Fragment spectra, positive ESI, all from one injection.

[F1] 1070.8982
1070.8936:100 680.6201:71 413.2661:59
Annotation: Best ion formula, uncertain: C66H120NO9+. This ion alone may not settle the call. RT = 9.4 min.
Peak assignments: 413.2661: C26H37O4+ | 680.6201: C42H82NO5+ | 1070.8936: precursor

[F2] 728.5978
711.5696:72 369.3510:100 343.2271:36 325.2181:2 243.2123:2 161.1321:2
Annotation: Tentatively the lipid CE 22:7;O (C49H74O3, [M+NH4]+). RT = 9.4 min.
Peak assignments: 343.2271: C22H31O3+ | 369.3510: C27H45+ | 711.5696: C49H75O3+ (loss of NH3)

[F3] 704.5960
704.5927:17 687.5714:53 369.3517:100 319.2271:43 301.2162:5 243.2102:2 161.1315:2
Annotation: Probably CE 20:5;O, C47H74O3, as [M+NH4]+. RT = 9.5 min.
Peak assignments: 301.2162: C20H29O2+ | 319.2271: C20H31O3+ | 369.3517: C27H45+ | 687.5714: C47H75O3+ (loss of NH3) | 704.5927: precursor

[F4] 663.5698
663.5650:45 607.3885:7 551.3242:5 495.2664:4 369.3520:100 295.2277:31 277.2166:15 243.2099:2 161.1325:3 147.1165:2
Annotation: Likely formula C45H74O3 ([M+H]+, ion C45H75O3+). Class: Steroids and steroid derivatives. RT = 9.5 min.
Chance of each structure for C45H74O3 [M+H]+: CCCCCc1oc(CCCCCCC(=O)OC2CCC3(C)C(=CCC4C3CCC3(C)C(C(C)CCCC(C)C)CCC43)C2)c(C)c1C 14% | something else 86%
Peak assignments: 277.2166: C18H29O2+ | 295.2277: C18H31O3+ | 369.3520: C27H45+ | 663.5650: precursor

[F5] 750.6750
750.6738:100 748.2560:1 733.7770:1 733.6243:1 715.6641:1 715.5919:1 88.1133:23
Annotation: Small ions: 88.1133 C5H14N+. Tentative formulas, best first: C50H88NO3+ (58% of fragment height). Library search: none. RT = 9.6 min

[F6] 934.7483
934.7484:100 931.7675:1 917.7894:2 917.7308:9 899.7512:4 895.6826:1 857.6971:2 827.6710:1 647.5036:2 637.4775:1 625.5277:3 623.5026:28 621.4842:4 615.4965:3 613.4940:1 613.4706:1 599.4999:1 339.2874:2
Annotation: Best ion formula, uncertain: C59H100NO7+. RT = 9.6 min.
Peak assignments: 339.2874: C21H39O3+ | 615.4965: C39H67O5+ | 621.4842: C41H65O4+ | 623.5026: C41H67O4+ | 647.5036: C43H67O4+ | 827.6710: C52H91O7+ | 857.6971: C57H93O5+ (loss of C2H7NO2) | 934.7484: precursor

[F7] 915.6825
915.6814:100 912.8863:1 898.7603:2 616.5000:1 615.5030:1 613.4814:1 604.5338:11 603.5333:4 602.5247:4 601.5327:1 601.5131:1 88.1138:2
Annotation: Best ion formula, uncertain: C57H96KO6+. RT = 10.1 min.
Peak assignments: 601.5131: C41H70K+ | 602.5247: C39H70O4+• | 603.5333: C39H71O4+ | 604.5338: C41H73K+• | 615.5030: C39H67O5+ | 915.6814: precursor

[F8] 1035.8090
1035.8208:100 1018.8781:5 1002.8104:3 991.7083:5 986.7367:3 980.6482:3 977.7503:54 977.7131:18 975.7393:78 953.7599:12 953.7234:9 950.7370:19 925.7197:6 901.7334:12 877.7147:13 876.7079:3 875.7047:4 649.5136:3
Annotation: Best ion formula, uncertain: C67H107N2O6+. This ion alone may not settle the call. RT = 10.1 min.
Peak assignments: 877.7147: C59H93N2O3+ | 950.7370: C66H96NO3+ (loss of CH11NO3) | 953.7234: C65H95NO4+• | 953.7599: C63H101O6+ (loss of C4H6N2) | 975.7393: C65H99O6+ (loss of C2H8N2) | 977.7503: C64H99NO6+• | 1035.8208: precursor

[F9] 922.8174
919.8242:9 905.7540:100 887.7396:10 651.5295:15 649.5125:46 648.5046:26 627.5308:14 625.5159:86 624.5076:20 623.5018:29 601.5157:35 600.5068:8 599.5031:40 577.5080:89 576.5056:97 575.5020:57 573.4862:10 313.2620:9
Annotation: Best ion formula, uncertain: C60H108NO5+. This ion alone may not settle the call. RT = 10.2 min.
Peak assignments: 573.4862: C37H65O4+ | 575.5020: C37H67O4+ | 577.5080: C36H67NO4+• | 599.5031: C39H67O4+ | 601.5157: C39H69O4+ | 623.5018: C41H67O4+ | 624.5076: C41H68O4+• | 625.5159: C41H69O4+ | 627.5308: C41H71O4+

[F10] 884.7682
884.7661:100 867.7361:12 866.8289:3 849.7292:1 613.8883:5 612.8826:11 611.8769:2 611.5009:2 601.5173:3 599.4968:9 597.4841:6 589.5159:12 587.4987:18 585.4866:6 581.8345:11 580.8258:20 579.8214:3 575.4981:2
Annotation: Composition C56H102NO6+; not identified further. RT = 10.2 min

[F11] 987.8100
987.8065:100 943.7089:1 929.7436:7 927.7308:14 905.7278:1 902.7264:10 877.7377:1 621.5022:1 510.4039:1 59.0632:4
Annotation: Tentatively the lipid PS O-50:2 (C56H108NO9P, [M+NH4]+). A better scan would help confirm this. RT = 10.2 min.
Peak assignments: 902.7264: C51H101NO9P+ (loss of C5H11N) | 905.7278: C50H102N2O9P+ (loss of C6H10) | 927.7308: C53H102NO9P+• | 987.8065: precursor

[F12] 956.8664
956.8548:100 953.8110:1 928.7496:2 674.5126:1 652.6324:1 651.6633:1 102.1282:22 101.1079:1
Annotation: Best ion formula, uncertain: C61H114NO6+. A better scan would help confirm this. RT = 10.3 min

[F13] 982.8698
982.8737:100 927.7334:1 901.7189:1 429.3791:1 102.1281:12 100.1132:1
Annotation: Best ion formula, uncertain: C63H116NO6+. A better scan would help confirm this. RT = 10.3 min

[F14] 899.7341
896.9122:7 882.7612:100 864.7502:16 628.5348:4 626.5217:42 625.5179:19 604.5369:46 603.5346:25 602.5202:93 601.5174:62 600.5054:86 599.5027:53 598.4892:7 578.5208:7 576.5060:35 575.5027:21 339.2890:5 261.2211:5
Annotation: Best ion formula, uncertain: C54H100NaO8+. This ion alone may not settle the call. RT = 10.3 min.
Peak assignments: 261.2211: C18H29O+ | 625.5179: C39H70NaO4+ | 626.5217: C39H71NaO4+•

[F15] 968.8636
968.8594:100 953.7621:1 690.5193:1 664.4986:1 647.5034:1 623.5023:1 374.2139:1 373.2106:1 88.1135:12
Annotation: Best ion formula, uncertain: C62H114NO6+. A better scan would help confirm this. RT = 10.4 min

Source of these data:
Organism or sample type: Mus musculus
Study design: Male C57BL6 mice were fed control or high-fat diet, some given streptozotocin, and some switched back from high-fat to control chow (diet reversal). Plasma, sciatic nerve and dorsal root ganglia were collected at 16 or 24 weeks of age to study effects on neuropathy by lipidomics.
Run details: strain: C57BL/6; time: 16 weeks of age; treatment: high-fat diet plus streptozotocin; material: plasma
Data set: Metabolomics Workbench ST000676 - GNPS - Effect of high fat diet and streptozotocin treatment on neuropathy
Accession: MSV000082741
